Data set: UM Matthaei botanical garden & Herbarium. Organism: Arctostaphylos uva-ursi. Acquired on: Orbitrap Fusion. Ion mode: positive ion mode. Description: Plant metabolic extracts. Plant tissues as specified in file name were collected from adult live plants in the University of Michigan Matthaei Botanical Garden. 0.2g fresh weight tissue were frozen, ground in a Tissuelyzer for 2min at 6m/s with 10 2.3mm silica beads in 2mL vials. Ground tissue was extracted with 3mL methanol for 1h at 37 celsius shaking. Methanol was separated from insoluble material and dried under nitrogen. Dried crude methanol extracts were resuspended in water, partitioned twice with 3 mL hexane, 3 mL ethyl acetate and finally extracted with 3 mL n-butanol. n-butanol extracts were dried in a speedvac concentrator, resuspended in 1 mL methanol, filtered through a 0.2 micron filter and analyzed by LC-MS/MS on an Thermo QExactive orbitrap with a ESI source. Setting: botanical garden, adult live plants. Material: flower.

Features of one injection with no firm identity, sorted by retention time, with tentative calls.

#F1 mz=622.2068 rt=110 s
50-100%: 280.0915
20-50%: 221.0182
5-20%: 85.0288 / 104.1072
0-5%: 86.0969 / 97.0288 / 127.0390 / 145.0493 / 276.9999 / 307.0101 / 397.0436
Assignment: Best ion formula, uncertain: C22H38NO19+. What was isolated is the M+2 isotope of that ion.

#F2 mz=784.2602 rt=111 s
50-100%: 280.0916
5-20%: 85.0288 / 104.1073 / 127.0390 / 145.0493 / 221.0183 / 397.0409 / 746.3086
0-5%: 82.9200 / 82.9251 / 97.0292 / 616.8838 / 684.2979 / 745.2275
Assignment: Fragments with one fitting formula: 104.1073 C5H14NO+, 85.0288 C4H5O2+. No formula scored well. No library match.

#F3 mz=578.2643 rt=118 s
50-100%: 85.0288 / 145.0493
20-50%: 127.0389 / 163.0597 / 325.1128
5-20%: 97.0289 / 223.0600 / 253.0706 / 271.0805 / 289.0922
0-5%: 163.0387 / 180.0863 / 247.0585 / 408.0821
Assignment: Tentatively CCCCOC1OC(COC2OC(COC3OC(CO)C(O)C(O)C3O)C(O)C(O)C2O)C(O)C(O)C1O or a related isomer (C22H40O16, [M+NH4]+).
Annotated peaks: 85.0288 C4H5O2+; 97.0289 C5H5O2+; 127.0389 C6H7O3+; 145.0493 C6H9O4+; 163.0597 C6H11O5+; 223.0600 C11H11O5+; 253.0706 C12H13O6+; 271.0805 C12H15O7+; 289.0922 C12H17O8+; 325.1128 C12H21O10+

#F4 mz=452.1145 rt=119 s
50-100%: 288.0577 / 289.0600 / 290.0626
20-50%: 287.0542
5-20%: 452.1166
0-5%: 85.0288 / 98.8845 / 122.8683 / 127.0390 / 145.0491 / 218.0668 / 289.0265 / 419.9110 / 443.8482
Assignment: Precursor loses C6H10O5 to 290.0626. Candidate ion formulas, none certain: C24H19FNO7+ 0.23; C22H23NNaO6S+ 0.11. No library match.

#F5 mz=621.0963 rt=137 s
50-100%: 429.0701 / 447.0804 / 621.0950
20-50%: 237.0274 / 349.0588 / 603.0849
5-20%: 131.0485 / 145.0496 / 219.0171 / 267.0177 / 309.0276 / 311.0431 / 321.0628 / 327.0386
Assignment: Precursor loses H2O to 603.0849. Candidate ion formulas, none certain: C22H26N2O17P+ 0.09. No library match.

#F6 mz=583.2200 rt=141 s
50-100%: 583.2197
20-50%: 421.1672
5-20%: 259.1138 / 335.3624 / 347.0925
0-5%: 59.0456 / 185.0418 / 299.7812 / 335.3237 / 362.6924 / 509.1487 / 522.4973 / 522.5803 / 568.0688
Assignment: Precursor loses C6H10O5 to 421.1672, C12H20O10 to 259.1138. No formula scored well. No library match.

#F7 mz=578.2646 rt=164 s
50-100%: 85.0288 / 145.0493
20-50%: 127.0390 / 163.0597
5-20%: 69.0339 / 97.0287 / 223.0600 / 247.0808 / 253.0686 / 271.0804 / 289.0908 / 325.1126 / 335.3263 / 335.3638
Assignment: Tentatively CCCCOC1OC(COC2OC(COC3OC(CO)C(O)C(O)C3O)C(O)C(O)C2O)C(O)C(O)C1O or a related isomer (C22H40O16, [M+NH4]+).
Annotated peaks: 69.0339 C4H5O+; 85.0288 C4H5O2+; 97.0287 C5H5O2+; 127.0390 C6H7O3+; 145.0493 C6H9O4+; 163.0597 C6H11O5+; 223.0600 C11H11O5+; 247.0808 C10H15O7+; 271.0804 C12H15O7+; 289.0908 C12H17O8+; 325.1126 C12H21O10+

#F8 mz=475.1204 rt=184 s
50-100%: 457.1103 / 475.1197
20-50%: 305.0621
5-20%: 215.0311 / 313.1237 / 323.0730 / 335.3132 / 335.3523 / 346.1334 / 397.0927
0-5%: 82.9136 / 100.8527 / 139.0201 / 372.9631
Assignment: Best ion formula, uncertain: C21H24NaO11+.
Annotated peaks: 215.0311 C10H8NaO4+; 305.0621 C13H14NaO7+; 323.0730 C13H16NaO8+; 397.0927 C21H17O8+ (loss of H7NaO3); 457.1103 C21H22NaO10+ (loss of H2O); 475.1197 precursor

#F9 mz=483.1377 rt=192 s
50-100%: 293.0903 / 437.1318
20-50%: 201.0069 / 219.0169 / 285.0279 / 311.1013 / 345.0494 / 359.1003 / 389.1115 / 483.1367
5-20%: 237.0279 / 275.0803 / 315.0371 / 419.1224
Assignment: Precursor loses CH2O2 to 437.1318, CH2O2 + H2O to 419.1224. Candidate ion formulas, none certain: C17H28N2O12P+ 0.21. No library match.

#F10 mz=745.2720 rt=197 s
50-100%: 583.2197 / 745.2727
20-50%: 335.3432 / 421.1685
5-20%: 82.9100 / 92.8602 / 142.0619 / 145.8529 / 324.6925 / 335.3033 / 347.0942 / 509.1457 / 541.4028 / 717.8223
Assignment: Ion C28H50NaO21+, likely [M+Na]+ of C28H50O21; structure open. This scan alone may not settle the call.
Annotated peaks: 347.0942 C12H20NaO10+; 421.1685 C16H30NaO11+; 509.1457 C18H30NaO15+; 583.2197 C22H40NaO16+; 745.2727 precursor

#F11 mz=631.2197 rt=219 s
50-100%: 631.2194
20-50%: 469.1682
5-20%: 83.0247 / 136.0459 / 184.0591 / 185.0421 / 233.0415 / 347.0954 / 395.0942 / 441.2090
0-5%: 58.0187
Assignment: Best ion formula, uncertain: C26H40NaO16+.
Annotated peaks: 185.0421 C6H10NaO5+; 233.0415 C10H10NaO5+; 347.0954 C12H20NaO10+; 395.0942 C16H20NaO10+; 441.2090 C20H34NaO9+; 469.1682 C20H30NaO11+; 631.2194 precursor
Chance of each structure for C26H40O16 [M+Na]+: OCC1OC(OCC2OC(OCCc3ccccc3)C(OC3OC(CO)C(O)C(O)C3O)C(O)C2O)C(O)C(O)C1O (12%); not listed (88%)

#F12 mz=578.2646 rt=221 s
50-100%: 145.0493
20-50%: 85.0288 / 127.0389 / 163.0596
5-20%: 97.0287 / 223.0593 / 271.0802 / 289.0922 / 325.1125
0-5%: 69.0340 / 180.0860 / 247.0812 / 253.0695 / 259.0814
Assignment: Tentatively CCCCOC1OC(COC2OC(COC3OC(CO)C(O)C(O)C3O)C(O)C(O)C2O)C(O)C(O)C1O or a related isomer (C22H40O16, [M+NH4]+).
Annotated peaks: 85.0288 C4H5O2+; 97.0287 C5H5O2+; 127.0389 C6H7O3+; 145.0493 C6H9O4+; 163.0596 C6H11O5+; 223.0593 C11H11O5+; 271.0802 C12H15O7+; 289.0922 C12H17O8+; 325.1125 C12H21O10+

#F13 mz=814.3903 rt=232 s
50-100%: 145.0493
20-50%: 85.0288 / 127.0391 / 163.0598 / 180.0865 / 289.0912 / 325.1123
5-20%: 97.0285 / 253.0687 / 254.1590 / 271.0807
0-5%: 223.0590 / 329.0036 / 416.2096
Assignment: Fragments with one fitting formula: 127.0391 C6H7O3+, 97.0285 C5H5O2+, 85.0288 C4H5O2+. No formula scored well. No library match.

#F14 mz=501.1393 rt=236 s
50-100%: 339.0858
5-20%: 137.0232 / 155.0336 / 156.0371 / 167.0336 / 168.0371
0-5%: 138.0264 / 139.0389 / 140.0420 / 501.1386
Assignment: Precursor loses C6H10O5 to 339.0858. Candidate ion formulas, none certain: C22H27N2NaO8P+ 0.11. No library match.

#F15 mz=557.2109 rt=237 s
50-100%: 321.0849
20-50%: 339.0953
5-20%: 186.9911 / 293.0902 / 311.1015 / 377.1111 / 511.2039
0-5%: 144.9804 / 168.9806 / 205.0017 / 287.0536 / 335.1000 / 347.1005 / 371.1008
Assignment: Best ion formula, uncertain: C28H33N2O10+. This scan alone may not settle the call.
Annotated peaks: 311.1015 C17H15N2O4+; 321.0849 C15H15NO7+•; 339.0953 C15H17NO8+•

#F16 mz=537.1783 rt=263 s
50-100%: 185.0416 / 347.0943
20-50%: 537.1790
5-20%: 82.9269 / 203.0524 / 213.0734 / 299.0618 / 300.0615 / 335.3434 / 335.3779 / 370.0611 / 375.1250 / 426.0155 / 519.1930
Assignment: Ion C20H34NaO15+, likely [M+Na]+ of C20H34O15; structure open.
Annotated peaks: 185.0416 C6H10NaO5+; 203.0524 C6H12NaO6+; 213.0734 C8H14NaO5+; 299.0618 C9H15O11+; 347.0943 C12H20NaO10+; 375.1250 C14H24NaO10+; 537.1790 precursor

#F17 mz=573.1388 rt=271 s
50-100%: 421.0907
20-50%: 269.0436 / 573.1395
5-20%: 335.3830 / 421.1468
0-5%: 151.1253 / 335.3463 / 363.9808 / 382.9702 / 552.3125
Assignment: Best ion formula, uncertain: C31H25O11+.
Annotated peaks: 269.0436 C15H9O5+; 421.0907 C23H17O8+; 573.1395 precursor

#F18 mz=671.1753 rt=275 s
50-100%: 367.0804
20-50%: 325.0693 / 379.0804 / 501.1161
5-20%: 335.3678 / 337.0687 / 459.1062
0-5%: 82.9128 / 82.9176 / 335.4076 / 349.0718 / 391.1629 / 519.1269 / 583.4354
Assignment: Best ion formula, uncertain: C36H31O13+.
Annotated peaks: 325.0693 C18H13O6+; 367.0804 C20H15O7+; 379.0804 C21H15O7+; 459.1062 C26H19O8+; 501.1161 C28H21O9+; 519.1269 C28H23O10+

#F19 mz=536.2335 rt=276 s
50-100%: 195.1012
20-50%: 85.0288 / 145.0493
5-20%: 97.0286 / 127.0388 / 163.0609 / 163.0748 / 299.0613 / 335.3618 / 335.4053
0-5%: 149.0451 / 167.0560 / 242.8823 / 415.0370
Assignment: Tentatively C=CCc1cc(OC)c(OC2OC(COC3OC(CO)C(O)C(O)C3O)C(O)C(O)C2O)c(OC)c1 or a related isomer (C23H34O13, [M+NH4]+).
Annotated peaks: 85.0288 C4H5O2+; 97.0286 C5H5O2+; 127.0388 C6H7O3+; 145.0493 C6H9O4+; 163.0609 C6H11O5+; 163.0748 C10H11O2+; 195.1012 C11H15O3+; 299.0613 C9H15O11+
Chance of each structure for C23H34O13 [M+NH4]+: C=CCc1cc(OC)c(OC2OC(COC3OC(CO)C(O)C(O)C3O)C(O)C(O)C2O)c(OC)c1 (23%); not listed (77%)

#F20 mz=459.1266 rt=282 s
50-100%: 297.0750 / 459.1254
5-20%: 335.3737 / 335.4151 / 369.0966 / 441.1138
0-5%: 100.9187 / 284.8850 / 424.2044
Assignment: Tentatively Phloridzin, O=C(CCc1ccc(O)cc1)c1c(O)cc(O)cc1OC1OC(CO)C(O)C(O)C1O or a related isomer (C21H24O10, [M+Na]+).
Annotated peaks: 441.1138 C21H22NaO9+ (loss of H2O); 459.1254 precursor
Chance of each structure for C21H24O10 [M+Na]+: Phloridzin, O=C(CCc1ccc(O)cc1)c1c(O)cc(O)cc1OC1OC(CO)C(O)C(O)C1O (59%); not listed (41%)

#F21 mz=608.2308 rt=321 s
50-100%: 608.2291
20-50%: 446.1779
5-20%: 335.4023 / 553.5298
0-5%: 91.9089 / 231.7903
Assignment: Best ion formula, uncertain: C27H39NNaO13+. Another ion of the same compound would help confirm this.
Annotated peaks: 446.1779 C21H29NNaO8+; 608.2291 precursor

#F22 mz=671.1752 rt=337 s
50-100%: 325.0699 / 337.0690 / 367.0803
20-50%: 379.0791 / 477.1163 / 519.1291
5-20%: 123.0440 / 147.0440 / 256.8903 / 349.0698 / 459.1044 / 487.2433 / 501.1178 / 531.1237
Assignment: Best ion formula, uncertain: C36H31O13+.
Annotated peaks: 123.0440 C7H7O2+; 147.0440 C9H7O2+; 325.0699 C18H13O6+; 349.0698 C20H13O6+; 367.0803 C20H15O7+; 477.1163 C26H21O9+; 501.1178 C28H21O9+; 519.1291 C28H23O10+

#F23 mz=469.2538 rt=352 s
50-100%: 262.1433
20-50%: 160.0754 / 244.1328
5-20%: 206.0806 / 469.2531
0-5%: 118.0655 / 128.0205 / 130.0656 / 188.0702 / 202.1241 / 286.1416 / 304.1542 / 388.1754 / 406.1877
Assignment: Candidate ion formulas, none certain: C23H37N2O8+ 0.45. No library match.

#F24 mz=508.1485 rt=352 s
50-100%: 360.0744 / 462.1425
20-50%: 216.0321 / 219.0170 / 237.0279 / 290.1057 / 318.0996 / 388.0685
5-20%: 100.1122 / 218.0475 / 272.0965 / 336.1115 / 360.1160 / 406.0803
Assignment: Precursor loses CH2O2 to 462.1425. Fragments with one fitting formula: 100.1122 C6H14N+. No formula scored well. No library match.

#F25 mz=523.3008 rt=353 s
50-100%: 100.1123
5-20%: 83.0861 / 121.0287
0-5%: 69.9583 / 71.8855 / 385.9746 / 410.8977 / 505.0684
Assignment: Fragments with one fitting formula: 100.1123 C6H14N+, 83.0861 C6H11+. Candidate ion formulas, none certain: C27H43N2O8+ 0.14. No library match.

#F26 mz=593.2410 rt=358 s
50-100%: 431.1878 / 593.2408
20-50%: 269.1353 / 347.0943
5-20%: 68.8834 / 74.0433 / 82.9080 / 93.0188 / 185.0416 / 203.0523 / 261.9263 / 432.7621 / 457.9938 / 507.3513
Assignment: Ion C24H42NaO15+, likely [M+Na]+ of C24H42O15; structure open.
Annotated peaks: 93.0188 C2H5O4+; 185.0416 C6H10NaO5+; 203.0523 C6H12NaO6+; 269.1353 C12H22NaO5+; 347.0943 C12H20NaO10+; 431.1878 C18H32NaO10+; 593.2408 precursor

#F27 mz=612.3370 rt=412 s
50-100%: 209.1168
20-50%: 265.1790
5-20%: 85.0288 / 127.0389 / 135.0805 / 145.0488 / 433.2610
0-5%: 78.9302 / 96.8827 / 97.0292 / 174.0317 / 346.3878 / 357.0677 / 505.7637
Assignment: Best ion formula, uncertain: C31H50NO11+. Another ion of the same compound would help confirm this.
Annotated peaks: 85.0288 C4H5O2+; 127.0389 C6H7O3+; 135.0805 C9H11O+; 145.0488 C6H9O4+; 209.1168 C12H17O3+; 265.1790 C16H25O3+

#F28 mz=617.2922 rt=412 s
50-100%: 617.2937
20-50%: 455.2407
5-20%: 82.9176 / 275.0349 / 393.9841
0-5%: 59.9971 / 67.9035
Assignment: Best ion formula, uncertain: C31H46NaO11+.
Annotated peaks: 455.2407 C25H36NaO6+; 617.2937 precursor

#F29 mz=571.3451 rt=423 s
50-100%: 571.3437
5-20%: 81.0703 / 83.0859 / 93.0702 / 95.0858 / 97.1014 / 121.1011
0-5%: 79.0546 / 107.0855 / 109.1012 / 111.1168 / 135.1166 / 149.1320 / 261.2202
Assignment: Best ion formula, uncertain: C26H47N6O8+. The call may need more than this one scan.
Annotated peaks: 79.0546 C6H7+; 81.0703 C6H9+; 83.0859 C6H11+; 93.0702 C7H9+; 95.0858 C7H11+; 97.1014 C7H13+; 107.0855 C8H11+; 109.1012 C8H13+; 111.1168 C8H15+; 121.1011 C9H13+; 135.1166 C10H15+; 149.1320 C11H17+; 571.3437 precursor

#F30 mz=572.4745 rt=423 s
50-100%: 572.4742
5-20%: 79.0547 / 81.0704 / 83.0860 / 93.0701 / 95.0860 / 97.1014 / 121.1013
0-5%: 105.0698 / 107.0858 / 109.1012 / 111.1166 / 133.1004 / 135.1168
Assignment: Best ion formula, uncertain: C37H63O4+.

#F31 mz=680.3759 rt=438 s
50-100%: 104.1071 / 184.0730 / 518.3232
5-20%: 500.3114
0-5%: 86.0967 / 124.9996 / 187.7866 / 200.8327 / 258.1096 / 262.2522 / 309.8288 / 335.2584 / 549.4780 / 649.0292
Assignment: Precursor loses C6H10O5 to 518.3232, C6H12O6 to 500.3114. Fragments with one fitting formula: 104.1071 C5H14NO+. Commonly read as 104.1071 (choline), though other structures fit. Candidate ion formulas, none certain: C37H55NNaO9+ 0.20. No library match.
